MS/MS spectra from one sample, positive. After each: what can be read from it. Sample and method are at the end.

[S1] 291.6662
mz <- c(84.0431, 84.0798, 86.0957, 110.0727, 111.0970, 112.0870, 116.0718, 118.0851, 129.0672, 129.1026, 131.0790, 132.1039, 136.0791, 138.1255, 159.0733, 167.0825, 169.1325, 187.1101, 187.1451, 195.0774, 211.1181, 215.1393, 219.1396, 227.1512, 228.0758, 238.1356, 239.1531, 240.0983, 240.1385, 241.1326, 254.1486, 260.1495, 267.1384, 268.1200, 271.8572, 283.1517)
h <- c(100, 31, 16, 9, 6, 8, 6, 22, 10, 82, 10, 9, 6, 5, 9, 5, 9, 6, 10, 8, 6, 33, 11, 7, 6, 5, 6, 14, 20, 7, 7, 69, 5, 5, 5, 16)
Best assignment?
Small ions: 86.0957 C5H12N+, 84.0798 C5H10N+. Possible markers: 86.0957 (leucine or isoleucine immonium), 84.0798 (lysine or pipecolate immonium). Retention 47 s.

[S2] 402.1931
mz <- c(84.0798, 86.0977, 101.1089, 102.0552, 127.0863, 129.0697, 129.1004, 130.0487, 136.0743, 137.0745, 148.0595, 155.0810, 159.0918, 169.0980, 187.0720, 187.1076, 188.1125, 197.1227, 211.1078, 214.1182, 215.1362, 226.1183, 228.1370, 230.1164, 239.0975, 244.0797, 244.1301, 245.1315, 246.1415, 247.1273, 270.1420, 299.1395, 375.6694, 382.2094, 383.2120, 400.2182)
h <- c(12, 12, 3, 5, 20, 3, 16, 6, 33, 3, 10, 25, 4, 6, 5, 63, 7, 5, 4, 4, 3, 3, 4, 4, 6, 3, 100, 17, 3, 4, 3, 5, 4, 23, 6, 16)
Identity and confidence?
Small ions: 102.0552 C4H8NO2+, 84.0798 C5H10N+. Retention 43 s.

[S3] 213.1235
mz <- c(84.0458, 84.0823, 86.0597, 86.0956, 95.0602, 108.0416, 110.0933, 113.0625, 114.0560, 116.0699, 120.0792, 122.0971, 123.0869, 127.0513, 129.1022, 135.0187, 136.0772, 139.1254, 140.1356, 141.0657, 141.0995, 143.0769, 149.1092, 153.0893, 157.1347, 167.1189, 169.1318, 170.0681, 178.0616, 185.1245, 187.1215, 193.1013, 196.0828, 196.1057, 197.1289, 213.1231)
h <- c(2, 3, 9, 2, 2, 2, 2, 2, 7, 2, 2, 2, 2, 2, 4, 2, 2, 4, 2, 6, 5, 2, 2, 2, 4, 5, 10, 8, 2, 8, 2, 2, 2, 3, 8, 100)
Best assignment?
Ion C10H17N2O3+, likely [M+H]+ of C10H16N2O3; structure open. Retention 46 s.

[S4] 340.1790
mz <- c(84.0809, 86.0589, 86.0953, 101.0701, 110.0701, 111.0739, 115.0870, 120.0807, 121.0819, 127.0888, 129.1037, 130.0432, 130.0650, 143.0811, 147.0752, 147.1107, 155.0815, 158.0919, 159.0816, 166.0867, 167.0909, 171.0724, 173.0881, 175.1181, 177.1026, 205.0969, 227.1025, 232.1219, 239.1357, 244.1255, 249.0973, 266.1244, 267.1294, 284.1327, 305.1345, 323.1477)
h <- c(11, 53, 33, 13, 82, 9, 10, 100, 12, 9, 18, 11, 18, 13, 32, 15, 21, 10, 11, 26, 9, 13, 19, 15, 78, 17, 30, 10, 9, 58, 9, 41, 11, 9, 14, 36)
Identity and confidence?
[M+H]+ of C18H21N5O2; a weak lead is Alogliptin, Cn1c(=O)cc(N2CCCC(N)C2)n(Cc2ccccc2C#N)c1=O or something close to it. A better scan would help confirm this. (p = 0.67). Retention 56 s.
Ranked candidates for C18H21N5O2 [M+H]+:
Alogliptin, Cn1c(=O)cc(N2CCCC(N)C2)n(Cc2ccccc2C#N)c1=O: 0.36
none of these: 0.64
Assigned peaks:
323.1477: C18H19N4O2+ loss of NH3
205.0969: C11H13N2O2+ loss of C7H9N3
177.1026: C10H13N2O+ loss of C8H9N3O
175.1181: C6H15N4O2+ loss of C12H7N
166.0867: C9H12NO2+ loss of C9H10N4
158.0919: C6H12N3O2+ loss of C12H10N2
155.0815: C7H11N2O2+ loss of C11H11N3
143.0811: C6H11N2O2+ loss of C12H11N3
130.0650: C9H8N+
115.0870: C5H11N2O+
110.0701: C5H8N3+
101.0701: C4H9N2O+
86.0953: C5H12N+
86.0589: C4H8NO+
84.0809: C5H10N+

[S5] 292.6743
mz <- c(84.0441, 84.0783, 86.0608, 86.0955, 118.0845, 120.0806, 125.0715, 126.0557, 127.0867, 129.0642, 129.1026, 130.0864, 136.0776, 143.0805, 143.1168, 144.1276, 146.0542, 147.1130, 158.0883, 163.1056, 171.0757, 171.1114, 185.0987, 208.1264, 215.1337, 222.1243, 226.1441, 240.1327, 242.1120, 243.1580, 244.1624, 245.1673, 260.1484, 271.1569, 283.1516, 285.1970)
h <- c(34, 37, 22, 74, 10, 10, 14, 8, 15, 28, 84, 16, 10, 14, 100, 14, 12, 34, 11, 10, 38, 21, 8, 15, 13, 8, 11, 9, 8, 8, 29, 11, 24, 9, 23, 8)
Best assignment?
Small ions: 86.0955 C5H12N+, 86.0608 C4H8NO+, 84.0441 C4H6NO+. Possible markers: 86.0955 (leucine or isoleucine immonium), 84.0441 (glutamate or glutamine fragment). Retention 44 s.

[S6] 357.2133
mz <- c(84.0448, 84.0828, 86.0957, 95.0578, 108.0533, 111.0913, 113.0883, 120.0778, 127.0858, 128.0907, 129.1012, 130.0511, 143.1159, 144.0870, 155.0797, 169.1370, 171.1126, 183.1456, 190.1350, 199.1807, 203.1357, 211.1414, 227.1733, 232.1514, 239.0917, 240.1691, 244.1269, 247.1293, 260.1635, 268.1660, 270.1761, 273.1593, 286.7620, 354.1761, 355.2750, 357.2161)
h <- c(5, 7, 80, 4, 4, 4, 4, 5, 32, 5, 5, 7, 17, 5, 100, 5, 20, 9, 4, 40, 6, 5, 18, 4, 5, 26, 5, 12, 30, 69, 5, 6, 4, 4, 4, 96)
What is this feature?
Small ions: 86.0957 C5H12N+, 84.0448 C4H6NO+. Possible markers: 86.0957 (leucine or isoleucine immonium). Retention 57 s.

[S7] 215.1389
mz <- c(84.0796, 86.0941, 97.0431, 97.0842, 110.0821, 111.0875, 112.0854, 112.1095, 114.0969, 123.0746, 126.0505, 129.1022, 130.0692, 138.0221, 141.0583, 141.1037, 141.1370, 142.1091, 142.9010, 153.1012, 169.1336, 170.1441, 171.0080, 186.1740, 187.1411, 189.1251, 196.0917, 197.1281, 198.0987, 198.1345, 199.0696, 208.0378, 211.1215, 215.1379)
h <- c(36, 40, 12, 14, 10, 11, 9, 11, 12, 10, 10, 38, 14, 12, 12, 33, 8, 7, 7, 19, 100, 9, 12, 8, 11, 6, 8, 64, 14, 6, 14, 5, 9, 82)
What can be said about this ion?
Ion C10H19N2O3+, likely [M+H]+ of C10H18N2O3; structure open. Likely class: Carboxylic acids and derivatives. (p = 0.84). Retention 43 s.
Assigned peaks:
215.1379: precursor
197.1281: C10H17N2O2+ loss of H2O
169.1336: C9H17N2O+ loss of CH2O2
153.1012: C8H13N2O+ loss of C2H6O2
141.1370: C8H17N2+ loss of C2H2O3
84.0796: C5H10N+ loss of C5H9NO3

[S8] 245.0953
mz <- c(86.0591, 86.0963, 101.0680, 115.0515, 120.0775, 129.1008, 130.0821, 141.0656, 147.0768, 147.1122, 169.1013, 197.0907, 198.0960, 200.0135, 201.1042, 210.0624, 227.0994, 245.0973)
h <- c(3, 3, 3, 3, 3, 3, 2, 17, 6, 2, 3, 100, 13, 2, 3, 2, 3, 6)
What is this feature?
[M+H]+ of C10H16N2O3S; a weak lead is CSCCC1NC(=O)C2CC(O)CN2C1=O or something close to it. Likely class: Carboxylic acids and derivatives. (p = 0.59). Retention 57 s.
Ranked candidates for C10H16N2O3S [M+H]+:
CSCCC1NC(=O)C2CC(O)CN2C1=O: 0.59
none of these: 0.41
Assigned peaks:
245.0973: precursor
197.0907: C9H13N2O3+ loss of CH4S
147.0768: C5H11N2O3+ loss of C5H6S
141.0656: C6H9N2O2+ loss of C4H8OS

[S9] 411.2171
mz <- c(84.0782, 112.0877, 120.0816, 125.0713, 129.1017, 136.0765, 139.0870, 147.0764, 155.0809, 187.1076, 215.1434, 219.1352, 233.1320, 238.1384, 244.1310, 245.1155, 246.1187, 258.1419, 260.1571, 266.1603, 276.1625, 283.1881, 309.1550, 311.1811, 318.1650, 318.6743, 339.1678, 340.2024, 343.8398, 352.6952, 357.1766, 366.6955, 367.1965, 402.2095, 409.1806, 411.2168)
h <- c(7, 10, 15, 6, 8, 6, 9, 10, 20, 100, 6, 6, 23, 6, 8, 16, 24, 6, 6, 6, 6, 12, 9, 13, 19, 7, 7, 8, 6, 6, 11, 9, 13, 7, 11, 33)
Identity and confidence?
Small ions: 139.0870 C7H11N2O+, 136.0765 C8H10NO+, 125.0713 C6H9N2O+. Retention 44 s.

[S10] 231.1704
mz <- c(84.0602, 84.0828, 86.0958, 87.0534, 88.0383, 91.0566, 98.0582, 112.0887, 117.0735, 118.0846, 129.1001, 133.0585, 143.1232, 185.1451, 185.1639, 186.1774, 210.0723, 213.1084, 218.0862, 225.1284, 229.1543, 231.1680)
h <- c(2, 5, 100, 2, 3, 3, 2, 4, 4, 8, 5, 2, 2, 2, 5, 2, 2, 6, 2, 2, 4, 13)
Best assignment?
Likely ValylIsoleucine, CCC(C)C(NC(=O)C(N)C(C)C)C(=O)O or a close isomer (C11H22N2O3, [M+H]+). A better scan would help confirm this. (p = 0.72). Retention 41 s.
Assigned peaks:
231.1680: precursor
185.1639: C10H21N2O+ loss of CH2O2
86.0958: C5H12N+ loss of C6H11NO3

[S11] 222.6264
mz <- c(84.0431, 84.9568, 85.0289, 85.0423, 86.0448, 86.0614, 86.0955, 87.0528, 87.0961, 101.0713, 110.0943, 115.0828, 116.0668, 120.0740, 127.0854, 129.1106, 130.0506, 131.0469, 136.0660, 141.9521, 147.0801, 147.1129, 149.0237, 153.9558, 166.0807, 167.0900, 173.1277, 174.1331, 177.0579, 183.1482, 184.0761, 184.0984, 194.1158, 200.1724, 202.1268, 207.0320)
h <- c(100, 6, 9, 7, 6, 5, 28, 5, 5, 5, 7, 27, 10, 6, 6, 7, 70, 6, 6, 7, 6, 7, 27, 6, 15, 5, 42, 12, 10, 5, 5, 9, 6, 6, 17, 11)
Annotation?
No confident match or formula. Retention 54 s.

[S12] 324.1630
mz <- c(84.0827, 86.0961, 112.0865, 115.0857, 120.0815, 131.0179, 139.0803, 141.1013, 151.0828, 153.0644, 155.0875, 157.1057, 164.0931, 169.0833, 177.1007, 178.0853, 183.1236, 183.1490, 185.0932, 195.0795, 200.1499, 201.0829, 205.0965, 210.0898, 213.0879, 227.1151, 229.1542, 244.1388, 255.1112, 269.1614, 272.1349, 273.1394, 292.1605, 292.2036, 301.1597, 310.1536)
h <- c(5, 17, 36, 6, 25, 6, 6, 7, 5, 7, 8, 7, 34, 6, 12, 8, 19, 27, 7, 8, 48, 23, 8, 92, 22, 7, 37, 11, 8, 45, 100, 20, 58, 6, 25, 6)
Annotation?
Small ions: 115.0857 C5H11N2O+, 86.0961 C5H12N+. Possible markers: 86.0961 (leucine or isoleucine immonium). Retention 50 s.

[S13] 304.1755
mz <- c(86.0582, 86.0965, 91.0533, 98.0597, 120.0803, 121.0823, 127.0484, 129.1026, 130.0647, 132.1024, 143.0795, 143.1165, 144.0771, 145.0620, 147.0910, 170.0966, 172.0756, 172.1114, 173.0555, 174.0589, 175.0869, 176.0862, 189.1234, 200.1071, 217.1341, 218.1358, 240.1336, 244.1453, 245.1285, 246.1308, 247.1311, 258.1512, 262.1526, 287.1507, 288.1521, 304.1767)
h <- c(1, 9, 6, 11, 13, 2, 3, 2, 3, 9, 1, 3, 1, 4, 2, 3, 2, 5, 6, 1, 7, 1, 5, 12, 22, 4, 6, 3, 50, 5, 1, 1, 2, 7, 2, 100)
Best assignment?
Likely N=C(N)NCCCC1NC(=O)C(Cc2ccccc2)NC1=O or a close isomer (C15H21N5O2, [M+H]+). Likely class: Carboxylic acids and derivatives. (p = 0.75). Retention 49 s.
Ranked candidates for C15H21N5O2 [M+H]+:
N=C(N)NCCCC1NC(=O)C(Cc2ccccc2)NC1=O: 0.75
none of these: 0.25
Assigned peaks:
304.1767: precursor
287.1507: C15H19N4O2+ loss of NH3
245.1285: C14H17N2O2+ loss of CH5N3
244.1453: C14H18N3O+ loss of CH4N2O
217.1341: C13H17N2O+ loss of C2H5N3O
200.1071: C13H14NO+ loss of C2H8N4O
175.0869: C10H11N2O+ loss of C5H11N3O
172.1114: C12H14N+ loss of C3H8N4O2
170.0966: C12H12N+ loss of C3H10N4O2
147.0910: C9H11N2+ loss of C6H11N3O2
143.1165: C7H15N2O+ loss of C8H7N3O
132.1024: C6H14NO2+ loss of C9H8N4
130.0647: C9H8N+ loss of C6H14N4O2
98.0597: C5H8NO+
91.0533: C7H7+
86.0965: C5H12N+

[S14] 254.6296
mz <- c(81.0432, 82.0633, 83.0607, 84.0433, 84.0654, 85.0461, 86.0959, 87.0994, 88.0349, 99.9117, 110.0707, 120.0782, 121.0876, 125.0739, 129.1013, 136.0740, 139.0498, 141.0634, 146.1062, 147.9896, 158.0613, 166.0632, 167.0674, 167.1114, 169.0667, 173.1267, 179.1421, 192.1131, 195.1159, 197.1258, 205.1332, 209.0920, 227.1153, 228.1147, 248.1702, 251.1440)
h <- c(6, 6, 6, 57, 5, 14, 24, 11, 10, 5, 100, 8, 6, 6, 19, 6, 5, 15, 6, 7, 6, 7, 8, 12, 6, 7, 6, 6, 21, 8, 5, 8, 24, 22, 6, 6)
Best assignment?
Unknown. Retention 40 s.

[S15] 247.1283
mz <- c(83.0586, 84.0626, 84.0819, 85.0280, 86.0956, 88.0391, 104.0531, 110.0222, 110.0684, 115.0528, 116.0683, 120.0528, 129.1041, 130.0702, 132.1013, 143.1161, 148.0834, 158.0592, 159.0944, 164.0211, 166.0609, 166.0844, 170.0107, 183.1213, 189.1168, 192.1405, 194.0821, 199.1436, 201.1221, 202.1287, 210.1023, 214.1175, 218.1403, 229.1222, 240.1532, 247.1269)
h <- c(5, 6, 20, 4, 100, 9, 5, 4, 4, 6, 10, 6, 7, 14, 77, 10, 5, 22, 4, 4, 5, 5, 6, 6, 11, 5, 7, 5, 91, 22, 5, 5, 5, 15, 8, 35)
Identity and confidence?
Ion C10H19N2O5+, likely [M+H]+ of C10H18N2O5; structure open. Likely class: Carboxylic acids and derivatives. A better scan would help confirm this. (p = 0.82). Retention 43 s.
Ranked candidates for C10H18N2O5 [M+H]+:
Asp-Ile, CCC(C)C(NC(=O)C(N)CC(=O)O)C(=O)O: 0.12
beta-Aspartylleucine, CC(C)CC(NC(=O)CC(N)C(=O)O)C(=O)O: 0.05
aspartylleucine, CC(C)CC(NC(=O)C(N)CC(=O)O)C(=O)O: 0.03
none of these: 0.80
Assigned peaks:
247.1269: precursor
201.1221: C9H17N2O3+ loss of CH2O2
194.0821: C10H12NO3+ loss of 2 H2O + NH3
158.0592: C10H8NO+ loss of H11NO4
132.1013: C6H14NO2+ loss of C4H5NO3
115.0528: C9H7+ loss of CH12N2O5
110.0222: C5H4NO2+ loss of C5H15NO3
88.0391: C3H6NO2+ loss of C7H13NO3
86.0956: C5H12N+ loss of C5H7NO5
85.0280: C4H5O2+ loss of C6H14N2O3

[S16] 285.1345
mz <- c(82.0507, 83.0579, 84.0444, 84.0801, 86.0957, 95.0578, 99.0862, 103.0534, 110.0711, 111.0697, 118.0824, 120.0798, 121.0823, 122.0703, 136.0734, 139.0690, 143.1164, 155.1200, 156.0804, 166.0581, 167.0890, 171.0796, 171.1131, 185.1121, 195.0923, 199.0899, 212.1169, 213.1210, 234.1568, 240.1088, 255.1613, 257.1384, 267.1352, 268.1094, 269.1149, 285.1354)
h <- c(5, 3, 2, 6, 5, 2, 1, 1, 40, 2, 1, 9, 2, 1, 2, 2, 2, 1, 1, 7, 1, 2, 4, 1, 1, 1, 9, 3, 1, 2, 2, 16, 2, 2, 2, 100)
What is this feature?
[M+H]+ of C15H16N4O2; a weak lead is CYCLO(-HIS-PHE), O=C1NC(Cc2cnc[nH]2)C(=O)NC1Cc1ccccc1 or something close to it. Likely class: Carboxylic acids and derivatives. (p = 0.59). Retention 49 s.
Ranked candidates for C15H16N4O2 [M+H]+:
CYCLO(-HIS-PHE), O=C1NC(Cc2cnc[nH]2)C(=O)NC1Cc1ccccc1: 0.59
none of these: 0.41
Assigned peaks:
285.1354: precursor
257.1384: C14H17N4O+ loss of CO
212.1169: C13H14N3+ loss of C2H3NO2
171.0796: C12H11O+ loss of C3H6N4O
110.0711: C5H8N3+ loss of C10H9NO2
86.0957: C5H12N+ loss of C10H5N3O2
84.0801: C5H10N+
84.0444: C4H6NO+

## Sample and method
Source given for the study: Homo sapiens
MS platform: maXis
Sample metadata: material: culture supernatant; extract: SPE, 100% methanol elution; setting: aerobic; method: C18 reverse phase, positive ESI, maXis Impact HD; strain: Weissella cibaria F16 1; medium: brain heart infusion broth
Study: HMP cultures full set
